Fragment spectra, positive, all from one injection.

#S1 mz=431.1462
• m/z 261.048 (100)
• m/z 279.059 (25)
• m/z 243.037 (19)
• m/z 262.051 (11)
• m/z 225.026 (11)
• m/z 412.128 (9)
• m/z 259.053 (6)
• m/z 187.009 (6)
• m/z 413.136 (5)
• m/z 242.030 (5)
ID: Reads as metal adduct ion. Confidence 0.59. Observed at 3.5 min.

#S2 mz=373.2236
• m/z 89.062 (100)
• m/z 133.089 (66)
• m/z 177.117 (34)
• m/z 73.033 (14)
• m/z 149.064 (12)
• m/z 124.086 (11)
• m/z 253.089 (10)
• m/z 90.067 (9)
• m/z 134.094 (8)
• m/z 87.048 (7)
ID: Ion formula C19H33O7+; adduct and structure open. A better scan would help confirm this. Some main peaks are unassigned, so the spectrum may be mixed. Observed at 3.6 min.

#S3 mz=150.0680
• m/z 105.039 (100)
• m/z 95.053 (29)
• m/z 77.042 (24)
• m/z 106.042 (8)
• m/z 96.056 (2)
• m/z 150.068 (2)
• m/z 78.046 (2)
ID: Formula candidates: C4H12N3OS+ (74% of fragment height). Observed at 3.7 min.

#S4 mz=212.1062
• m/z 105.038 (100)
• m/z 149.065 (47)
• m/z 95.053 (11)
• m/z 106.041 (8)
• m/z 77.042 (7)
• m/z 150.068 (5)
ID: Formula candidates: C6H18N3O3S+ (80% of fragment height). Observed at 3.7 min.

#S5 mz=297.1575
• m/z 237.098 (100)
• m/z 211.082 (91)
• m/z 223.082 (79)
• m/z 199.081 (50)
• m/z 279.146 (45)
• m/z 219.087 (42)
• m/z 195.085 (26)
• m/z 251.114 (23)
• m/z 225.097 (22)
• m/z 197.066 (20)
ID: Ion C18H21N2O2+, likely [M+H]+ of C18H20N2O2; structure open. Some main peaks are unassigned, so the spectrum may be mixed. Observed at 3.8 min.

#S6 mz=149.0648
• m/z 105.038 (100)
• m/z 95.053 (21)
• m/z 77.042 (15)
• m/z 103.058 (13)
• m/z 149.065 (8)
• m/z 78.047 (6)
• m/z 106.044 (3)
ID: Formula candidates: C6H13O2S+ (82% of fragment height). Observed at 4.0 min.

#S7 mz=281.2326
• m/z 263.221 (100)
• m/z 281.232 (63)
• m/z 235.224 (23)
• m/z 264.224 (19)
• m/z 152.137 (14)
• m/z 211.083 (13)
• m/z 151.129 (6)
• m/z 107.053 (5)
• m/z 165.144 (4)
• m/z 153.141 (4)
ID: Formula candidates: C15H29N4O+ (25% of fragment height). Mass differences fit H2O to 263.221. Observed at 4.1 min.

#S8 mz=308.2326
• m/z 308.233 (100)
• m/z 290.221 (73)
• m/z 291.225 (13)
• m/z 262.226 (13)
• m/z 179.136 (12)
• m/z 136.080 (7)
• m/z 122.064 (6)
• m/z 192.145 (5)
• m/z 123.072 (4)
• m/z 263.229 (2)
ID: Formula candidates: C17H30N3O2+ (36% of fragment height). If right, neutral C17H29N3O2, [M+H]+. Assuming C17H30N3O2+: peaks explained: 290.221 C17H28N3O+, 262.226 C16H28N3+. Mass differences fit H2O to 290.221, CH2O2 to 262.226. Observed at 4.2 min.

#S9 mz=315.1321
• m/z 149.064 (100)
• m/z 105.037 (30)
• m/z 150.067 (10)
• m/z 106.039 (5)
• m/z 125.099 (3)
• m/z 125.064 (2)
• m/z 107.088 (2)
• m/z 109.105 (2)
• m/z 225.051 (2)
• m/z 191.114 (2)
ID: Best ion formula, uncertain: C17H19N2O4+. A better scan would help confirm this. Some main peaks are unassigned, so the spectrum may be mixed. Observed at 4.4 min.

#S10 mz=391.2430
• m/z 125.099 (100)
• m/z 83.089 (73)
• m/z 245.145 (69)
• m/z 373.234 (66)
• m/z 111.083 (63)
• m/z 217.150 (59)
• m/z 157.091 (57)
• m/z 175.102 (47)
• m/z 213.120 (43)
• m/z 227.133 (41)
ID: Mass differences fit H2O to 373.234. Fragments with one fitting formula: 111.083 C7H11O+. Observed at 4.4 min.

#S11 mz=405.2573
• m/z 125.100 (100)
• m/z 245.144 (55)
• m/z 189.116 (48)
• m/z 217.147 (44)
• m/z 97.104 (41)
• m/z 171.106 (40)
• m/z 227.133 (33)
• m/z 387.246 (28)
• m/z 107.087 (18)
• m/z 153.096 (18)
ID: Mass differences fit H2O to 387.246. Fragments with one fitting formula: 107.087 C8H11+. Observed at 4.7 min.

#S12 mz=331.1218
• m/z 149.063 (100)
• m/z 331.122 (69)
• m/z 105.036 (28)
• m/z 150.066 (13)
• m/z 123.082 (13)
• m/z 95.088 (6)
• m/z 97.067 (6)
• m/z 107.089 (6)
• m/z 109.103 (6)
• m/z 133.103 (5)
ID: Best ion formula, uncertain: C18H19O6+. A better scan would help confirm this. Some main peaks are unassigned, so the spectrum may be mixed. Observed at 4.8 min.

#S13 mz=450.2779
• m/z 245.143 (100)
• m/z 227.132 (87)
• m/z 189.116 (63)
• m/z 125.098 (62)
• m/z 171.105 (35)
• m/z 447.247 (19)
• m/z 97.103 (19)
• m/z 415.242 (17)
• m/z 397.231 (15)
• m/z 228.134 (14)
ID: Mass differences fit H2O + NH3 to 415.242. Fragments with one fitting formula: 125.098 C8H13O+. Observed at 4.8 min.

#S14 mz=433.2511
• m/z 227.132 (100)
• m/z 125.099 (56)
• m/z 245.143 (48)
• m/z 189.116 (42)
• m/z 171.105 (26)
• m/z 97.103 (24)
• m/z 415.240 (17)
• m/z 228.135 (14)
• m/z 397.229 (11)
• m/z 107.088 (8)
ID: Mass differences fit H2O to 415.240, 2 H2O to 397.229. Observed at 4.9 min.

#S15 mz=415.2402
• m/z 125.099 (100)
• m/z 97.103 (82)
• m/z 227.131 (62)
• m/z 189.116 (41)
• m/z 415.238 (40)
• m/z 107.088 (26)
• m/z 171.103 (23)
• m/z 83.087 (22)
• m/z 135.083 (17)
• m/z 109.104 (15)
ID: Fragments with one fitting formula: 97.103 C7H13+, 83.087 C6H11+. Observed at 4.9 min.

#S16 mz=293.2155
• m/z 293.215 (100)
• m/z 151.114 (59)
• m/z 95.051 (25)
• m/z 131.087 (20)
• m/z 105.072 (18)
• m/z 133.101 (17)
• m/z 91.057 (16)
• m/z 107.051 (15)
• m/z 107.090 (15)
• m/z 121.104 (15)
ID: Fragments with one fitting formula: 95.051 C6H7O+. Observed at 5.0 min.

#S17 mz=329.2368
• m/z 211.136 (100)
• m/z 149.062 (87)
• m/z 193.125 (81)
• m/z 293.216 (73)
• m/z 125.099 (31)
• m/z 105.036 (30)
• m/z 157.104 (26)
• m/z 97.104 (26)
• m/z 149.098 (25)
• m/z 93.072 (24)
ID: Tentatively the lipid FA 18:2;O3 (C18H32O5, [M+H]+). Observed at 5.0 min.

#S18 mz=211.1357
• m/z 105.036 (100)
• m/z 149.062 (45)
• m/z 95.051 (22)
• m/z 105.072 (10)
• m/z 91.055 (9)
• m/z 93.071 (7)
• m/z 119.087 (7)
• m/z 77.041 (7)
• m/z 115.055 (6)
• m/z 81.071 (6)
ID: Best ion formula, uncertain: C12H19O3+. A better scan would help confirm this. Confidence 0.73. Observed at 5.0 min.
Annotated peaks: 81.071 = C6H9+; 91.055 = C7H7+; 93.071 = C7H9+; 95.051 = C6H7O+; 105.036 = C7H5O+; 105.072 = C8H9+; 115.055 = C9H7+ (loss of C3H12O3); 119.087 = C9H11+ (loss of C3H8O3)

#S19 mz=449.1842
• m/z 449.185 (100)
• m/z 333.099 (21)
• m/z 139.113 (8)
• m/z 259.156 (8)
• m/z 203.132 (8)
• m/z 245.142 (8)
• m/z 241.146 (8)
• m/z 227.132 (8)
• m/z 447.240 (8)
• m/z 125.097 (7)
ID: Best ion formula, uncertain: C21H30NaO9+. A better scan would help confirm this. Confidence 0.81. Observed at 5.1 min.
Annotated peaks: 125.097 = C8H13O+; 139.113 = C9H15O+; 241.146 = C13H21O4+; 259.156 = C13H23O5+; 333.099 = C15H18NaO7+; 449.185 = C21H30NaO9+ (precursor)

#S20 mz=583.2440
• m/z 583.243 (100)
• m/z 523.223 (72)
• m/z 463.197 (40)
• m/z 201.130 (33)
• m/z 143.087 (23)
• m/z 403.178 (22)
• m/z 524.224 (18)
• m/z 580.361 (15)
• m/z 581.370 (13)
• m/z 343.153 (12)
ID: Best ion formula, uncertain: C26H40NaO13+. Confidence 0.58. Observed at 5.1 min.
Annotated peaks: 143.087 = C11H11+; 201.130 = C14H17O+; 343.153 = C18H24NaO5+; 523.223 = C26H35O11+ (loss of H5NaO2); 583.243 = C26H40NaO13+ (precursor)

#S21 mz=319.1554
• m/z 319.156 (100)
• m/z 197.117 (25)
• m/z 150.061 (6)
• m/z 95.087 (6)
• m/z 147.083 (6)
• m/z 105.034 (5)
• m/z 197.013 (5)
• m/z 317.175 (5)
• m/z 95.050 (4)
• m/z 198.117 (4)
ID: Ion C16H24NaO5+, likely [M+Na]+ of C16H24O5; structure open. Class: Benzene and substituted derivatives. A better scan would help confirm this. Confidence 0.85. Observed at 5.1 min.
Annotated peaks: 95.050 = C6H7O+; 95.087 = C7H11+; 105.034 = C7H5O+; 319.156 = C16H24NaO5+ (precursor)
Structure candidates for C16H24O5 [M+Na]+, most likely first: 11% 2-[2-(2-propoxyethoxy)ethoxy]ethyl benzoate, CCCOCCOCCOCCOC(=O)c1ccccc1 (in silico); 10% 2-[2-(2-propan-2-yloxyethoxy)ethoxy]ethyl benzoate, CC(C)OCCOCCOCCOC(=O)c1ccccc1; 79% not listed

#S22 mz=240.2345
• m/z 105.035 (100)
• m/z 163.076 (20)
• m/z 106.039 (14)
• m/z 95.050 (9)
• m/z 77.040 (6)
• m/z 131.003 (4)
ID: Ion formula C15H30NO+; adduct and structure open. A better scan would help confirm this. Some main peaks are unassigned, so the spectrum may be mixed. Observed at 5.2 min.

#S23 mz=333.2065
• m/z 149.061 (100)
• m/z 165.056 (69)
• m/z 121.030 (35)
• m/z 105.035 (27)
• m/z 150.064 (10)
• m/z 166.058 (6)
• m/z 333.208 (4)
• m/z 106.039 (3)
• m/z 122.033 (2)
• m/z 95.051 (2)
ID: Best ion formula, uncertain: C20H29O4+. A better scan would help confirm this. Confidence 0.78. Observed at 5.2 min.
Annotated peaks: 105.035 = C7H5O+; 121.030 = C7H5O2+; 149.061 = C9H9O2+; 165.056 = C9H9O3+; 333.208 = C20H29O4+ (precursor)

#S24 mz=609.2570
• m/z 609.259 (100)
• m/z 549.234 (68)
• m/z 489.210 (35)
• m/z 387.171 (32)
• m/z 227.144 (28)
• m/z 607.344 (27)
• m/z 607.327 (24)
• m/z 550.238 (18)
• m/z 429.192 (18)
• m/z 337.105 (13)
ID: Ion C28H42NaO13+, likely [M+Na]+ of C28H42O13; structure open. A better scan would help confirm this. Confidence 0.89. Observed at 5.3 min.
Annotated peaks: 387.171 = C18H27O9+; 429.192 = C22H30NaO7+; 609.259 = C28H42NaO13+ (precursor)

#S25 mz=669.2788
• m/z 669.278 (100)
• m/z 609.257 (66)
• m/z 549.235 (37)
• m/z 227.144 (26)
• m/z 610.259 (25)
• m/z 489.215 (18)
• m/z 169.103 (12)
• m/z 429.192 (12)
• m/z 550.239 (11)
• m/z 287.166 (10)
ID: Best ion formula, uncertain: C30H46NaO15+. A better scan would help confirm this. Confidence 0.71. Observed at 5.3 min.
Annotated peaks: 169.103 = C13H13+; 429.192 = C22H30NaO7+; 669.278 = C30H46NaO15+ (precursor)

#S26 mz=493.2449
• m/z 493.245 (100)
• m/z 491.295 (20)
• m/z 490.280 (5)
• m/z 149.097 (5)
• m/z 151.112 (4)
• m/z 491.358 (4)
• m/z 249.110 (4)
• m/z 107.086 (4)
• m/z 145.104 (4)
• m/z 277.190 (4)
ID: Best ion formula, uncertain: C24H38NaO9+. A better scan would help confirm this. Observed at 5.3 min.

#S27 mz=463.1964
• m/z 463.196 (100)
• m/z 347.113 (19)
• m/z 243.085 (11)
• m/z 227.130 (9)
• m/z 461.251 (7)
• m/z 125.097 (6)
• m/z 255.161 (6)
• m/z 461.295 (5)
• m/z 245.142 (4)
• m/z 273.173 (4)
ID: Best ion formula, uncertain: C22H32NaO9+. A better scan would help confirm this. Confidence 0.87. Observed at 5.4 min.
Annotated peaks: 125.097 = C8H13O+; 227.130 = C12H19O4+; 255.161 = C14H23O4+; 273.173 = C14H25O5+; 347.113 = C16H20NaO7+; 463.196 = C22H32NaO9+ (precursor)

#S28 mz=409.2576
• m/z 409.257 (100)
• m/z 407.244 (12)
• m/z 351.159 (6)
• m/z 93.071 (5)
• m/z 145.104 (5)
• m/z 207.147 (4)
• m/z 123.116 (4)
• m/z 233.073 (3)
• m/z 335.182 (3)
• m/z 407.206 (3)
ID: Best ion formula, uncertain: C23H37O6+. A better scan would help confirm this. Observed at 5.5 min.

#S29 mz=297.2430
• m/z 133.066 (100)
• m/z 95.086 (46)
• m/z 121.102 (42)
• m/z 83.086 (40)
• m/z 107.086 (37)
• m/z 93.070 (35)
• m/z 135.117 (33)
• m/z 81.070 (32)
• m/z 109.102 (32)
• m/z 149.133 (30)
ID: Best ion formula, uncertain: C18H33O3+. Confidence 0.75. Observed at 5.5 min.
Annotated peaks: 81.070 = C6H9+; 83.086 = C6H11+; 93.070 = C7H9+; 95.086 = C7H11+; 107.086 = C8H11+; 109.102 = C8H13+; 121.102 = C9H13+; 133.066 = C9H9O+; 135.117 = C10H15+; 149.133 = C11H17+

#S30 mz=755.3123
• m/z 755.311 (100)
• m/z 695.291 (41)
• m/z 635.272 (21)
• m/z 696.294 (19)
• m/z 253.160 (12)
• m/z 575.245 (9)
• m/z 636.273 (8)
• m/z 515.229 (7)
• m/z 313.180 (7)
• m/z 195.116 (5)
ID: Best ion formula, uncertain: C34H52NaO17+. Confidence 0.67. Observed at 5.6 min.
Annotated peaks: 575.245 = C28H40NaO11+; 695.291 = C32H48NaO15+ (loss of C2H4O2); 755.311 = C34H52NaO17+ (precursor)

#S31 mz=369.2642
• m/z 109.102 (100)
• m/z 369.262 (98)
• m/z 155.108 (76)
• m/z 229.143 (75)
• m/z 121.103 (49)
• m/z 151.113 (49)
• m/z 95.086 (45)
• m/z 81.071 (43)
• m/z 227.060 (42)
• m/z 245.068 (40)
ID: Ion C21H37O5+, likely [M+H]+ of C21H36O5; structure open. Confidence 0.72. Observed at 5.6 min.
Annotated peaks: 81.071 = C6H9+; 95.086 = C7H11+; 109.102 = C8H13+; 121.103 = C9H13+; 151.113 = C10H15O+; 155.108 = C9H15O2+; 229.143 = C12H21O4+; 369.262 = C21H37O5+ (precursor)

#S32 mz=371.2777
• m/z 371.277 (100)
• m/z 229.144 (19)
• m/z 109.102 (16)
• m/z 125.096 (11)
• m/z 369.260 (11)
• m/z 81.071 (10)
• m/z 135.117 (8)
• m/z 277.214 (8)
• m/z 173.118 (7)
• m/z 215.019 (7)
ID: Best ion formula, uncertain: C21H39O5+. A better scan would help confirm this. Confidence 0.83. Observed at 5.6 min.
Annotated peaks: 81.071 = C6H9+; 109.102 = C8H13+; 125.096 = C8H13O+; 135.117 = C10H15+; 173.118 = C9H17O3+; 229.144 = C12H21O4+; 277.214 = C18H29O2+ (loss of C3H10O3); 371.277 = C21H39O5+ (precursor)

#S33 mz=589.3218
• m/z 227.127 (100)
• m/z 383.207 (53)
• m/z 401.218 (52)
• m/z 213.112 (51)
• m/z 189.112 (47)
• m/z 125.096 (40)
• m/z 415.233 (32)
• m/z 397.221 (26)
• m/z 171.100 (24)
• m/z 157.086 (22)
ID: Best ion formula, uncertain: C29H49O12+. Observed at 5.6 min.
Annotated peaks: 125.096 = C8H13O+; 157.086 = C8H13O3+; 171.100 = C9H15O3+; 189.112 = C9H17O4+; 213.112 = C11H17O4+; 227.127 = C12H19O4+; 383.207 = C20H31O7+; 397.221 = C21H33O7+; 401.218 = C20H33O8+; 415.233 = C21H35O8+

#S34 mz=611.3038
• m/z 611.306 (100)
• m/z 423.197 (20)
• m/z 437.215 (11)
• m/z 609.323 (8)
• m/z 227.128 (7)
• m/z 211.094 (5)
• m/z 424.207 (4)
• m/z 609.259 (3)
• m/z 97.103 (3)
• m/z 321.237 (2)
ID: Best ion formula, uncertain: C29H48NaO12+. Observed at 5.7 min.
Annotated peaks: 97.103 = C7H13+; 211.094 = C9H16NaO4+; 321.237 = C18H34NaO3+; 423.197 = C20H32NaO8+; 611.306 = C29H48NaO12+ (precursor)

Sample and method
Organism or sample type: Homo sapiens
Mass spectrometer: maXis
Preparation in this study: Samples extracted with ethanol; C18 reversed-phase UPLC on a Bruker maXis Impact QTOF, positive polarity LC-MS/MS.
Method: C18 RP-UPLC maXis Impact positive mode
Clinical group: healthy late preterm infant
Material: oral cavity swab
